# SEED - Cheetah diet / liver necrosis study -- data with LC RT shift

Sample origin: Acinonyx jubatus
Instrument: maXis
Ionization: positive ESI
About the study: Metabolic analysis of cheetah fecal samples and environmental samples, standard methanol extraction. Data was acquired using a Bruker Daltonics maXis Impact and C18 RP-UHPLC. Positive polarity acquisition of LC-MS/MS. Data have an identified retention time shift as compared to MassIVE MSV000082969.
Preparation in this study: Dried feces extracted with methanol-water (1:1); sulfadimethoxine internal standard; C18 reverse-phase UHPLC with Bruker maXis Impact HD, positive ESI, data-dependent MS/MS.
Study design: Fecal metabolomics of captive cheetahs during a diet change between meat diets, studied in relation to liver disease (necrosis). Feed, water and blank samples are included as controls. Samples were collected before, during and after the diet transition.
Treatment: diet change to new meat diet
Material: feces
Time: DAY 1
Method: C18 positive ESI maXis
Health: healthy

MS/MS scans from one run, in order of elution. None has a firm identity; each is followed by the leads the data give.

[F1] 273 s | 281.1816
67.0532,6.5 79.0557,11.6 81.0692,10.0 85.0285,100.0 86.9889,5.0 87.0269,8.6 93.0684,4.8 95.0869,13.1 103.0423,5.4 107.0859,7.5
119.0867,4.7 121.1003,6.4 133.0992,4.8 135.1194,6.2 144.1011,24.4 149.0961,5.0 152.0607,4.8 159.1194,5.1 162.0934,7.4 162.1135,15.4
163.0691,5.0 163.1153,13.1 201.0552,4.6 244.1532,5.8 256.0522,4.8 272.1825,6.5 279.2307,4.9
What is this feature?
No annotation.

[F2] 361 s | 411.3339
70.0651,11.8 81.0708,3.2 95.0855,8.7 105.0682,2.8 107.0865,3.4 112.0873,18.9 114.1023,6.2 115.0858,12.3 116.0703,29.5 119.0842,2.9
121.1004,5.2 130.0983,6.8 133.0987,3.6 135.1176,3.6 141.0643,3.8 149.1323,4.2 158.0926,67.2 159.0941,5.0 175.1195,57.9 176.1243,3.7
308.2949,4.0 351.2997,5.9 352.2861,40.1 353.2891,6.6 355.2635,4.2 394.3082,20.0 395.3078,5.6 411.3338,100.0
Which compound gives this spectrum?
Tentatively the lipid FA 16:1 amide of arginine (C22H42N4O3, [M+H]+). (p = 0.63).
Peak formulas, by exact mass: 70.0651 = C4H8N+; 81.0708 = C6H9+; 95.0855 = C7H11+; 107.0865 = C8H11+; 112.0873 = C5H10N3+; 114.1023 = C5H12N3+; 115.0858 = C5H11N2O+; 116.0703 = C5H10NO2+; 121.1004 = C9H13+; 130.0983 = C5H12N3O+; 135.1176 = C10H15+; 149.1323 = C11H17+; 158.0926 = C6H12N3O2+; 175.1195 = C6H15N4O2+; 308.2949 = C20H38NO+; 351.2997 = C21H39N2O2+; 411.3338 = C22H43N4O3+ precursor

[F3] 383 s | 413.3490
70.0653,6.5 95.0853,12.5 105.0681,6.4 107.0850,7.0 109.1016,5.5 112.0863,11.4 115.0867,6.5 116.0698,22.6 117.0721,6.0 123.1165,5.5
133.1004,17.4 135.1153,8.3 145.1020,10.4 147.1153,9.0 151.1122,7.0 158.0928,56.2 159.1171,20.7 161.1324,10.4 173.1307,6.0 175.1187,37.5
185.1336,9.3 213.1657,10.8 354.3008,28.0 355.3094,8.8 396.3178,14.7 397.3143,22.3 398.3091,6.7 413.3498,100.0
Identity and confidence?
Tentatively C16:0 N-Acyl Arginine, CCCCCCCCCCCCCCCC(=O)NC(CCCN=C(N)N)C(=O)O or a related isomer (C22H44N4O3, [M+H]+). (p = 0.66).
Peak formulas, by exact mass: 70.0653 = C4H8N+; 95.0853 = C7H11+; 107.0850 = C8H11+; 109.1016 = C8H13+; 112.0863 = C5H10N3+; 115.0867 = C5H11N2O+; 116.0698 = C5H10NO2+; 123.1165 = C9H15+; 133.1004 = C10H13+; 145.1020 = C11H13+; 151.1122 = C10H15O+; 158.0928 = C6H12N3O2+; 159.1171 = C12H15+; 161.1324 = C12H17+; 175.1187 = C6H15N4O2+; 354.3008 = C21H40NO3+; 413.3498 = C22H45N4O3+ precursor
Possible structures for C22H44N4O3 [M+H]+ (probability): 0.26 C16:0 N-Acyl Arginine, CCCCCCCCCCCCCCCC(=O)NC(CCCN=C(N)N)C(=O)O; 0.74 not listed

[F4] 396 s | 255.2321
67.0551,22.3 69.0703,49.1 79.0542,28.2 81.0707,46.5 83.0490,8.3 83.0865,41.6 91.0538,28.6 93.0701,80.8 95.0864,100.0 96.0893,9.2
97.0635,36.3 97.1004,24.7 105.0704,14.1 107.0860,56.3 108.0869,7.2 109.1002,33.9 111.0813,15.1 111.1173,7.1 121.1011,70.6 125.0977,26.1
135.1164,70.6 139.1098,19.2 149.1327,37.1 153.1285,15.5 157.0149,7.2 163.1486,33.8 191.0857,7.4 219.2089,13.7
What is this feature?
Best ion formula, uncertain: C16H31O2+. The call may need more than this one scan. (p = 0.71).
Peak formulas, by exact mass: 67.0551 = C5H7+; 69.0703 = C5H9+; 79.0542 = C6H7+; 81.0707 = C6H9+; 83.0490 = C5H7O+; 83.0865 = C6H11+; 91.0538 = C7H7+; 93.0701 = C7H9+; 95.0864 = C7H11+; 97.1004 = C7H13+; 105.0704 = C8H9+; 107.0860 = C8H11+; 109.1002 = C8H13+; 111.0813 = C7H11O+; 111.1173 = C8H15+; 121.1011 = C9H13+; 135.1164 = C10H15+

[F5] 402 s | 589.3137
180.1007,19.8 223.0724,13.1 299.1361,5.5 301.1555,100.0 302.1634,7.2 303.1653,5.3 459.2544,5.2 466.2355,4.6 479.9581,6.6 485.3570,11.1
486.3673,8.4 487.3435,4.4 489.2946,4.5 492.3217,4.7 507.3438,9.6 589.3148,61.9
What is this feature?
Best ion formula, uncertain: C34H46NaO7+. Another ion of the same compound would help confirm this. (p = 0.59).
Peak formulas, by exact mass: 223.0724 = C13H12NaO2+; 301.1555 = C20H22NaO+; 459.2544 = C30H35O4+; 589.3148 = C34H46NaO7+ precursor

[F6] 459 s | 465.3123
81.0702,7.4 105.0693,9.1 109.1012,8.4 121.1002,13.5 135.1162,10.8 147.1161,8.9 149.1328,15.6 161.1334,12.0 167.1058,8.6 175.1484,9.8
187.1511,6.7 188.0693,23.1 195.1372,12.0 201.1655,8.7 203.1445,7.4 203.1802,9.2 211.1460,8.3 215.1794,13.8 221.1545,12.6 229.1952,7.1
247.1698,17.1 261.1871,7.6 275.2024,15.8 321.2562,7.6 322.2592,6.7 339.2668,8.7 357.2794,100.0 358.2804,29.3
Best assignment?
By mass alone: 149.1328 C11H17+, 109.1012 C8H13+, 81.0702 C6H9+.

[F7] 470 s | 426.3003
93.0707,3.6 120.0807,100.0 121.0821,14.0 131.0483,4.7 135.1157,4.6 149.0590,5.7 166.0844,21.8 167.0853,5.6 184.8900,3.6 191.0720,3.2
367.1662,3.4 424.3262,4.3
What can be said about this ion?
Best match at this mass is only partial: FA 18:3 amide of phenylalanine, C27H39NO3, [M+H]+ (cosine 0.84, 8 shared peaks). By mass alone: 120.0807 C8H10N+. Often a marker: 120.0807 (phenylalanine immonium); isomers are possible.
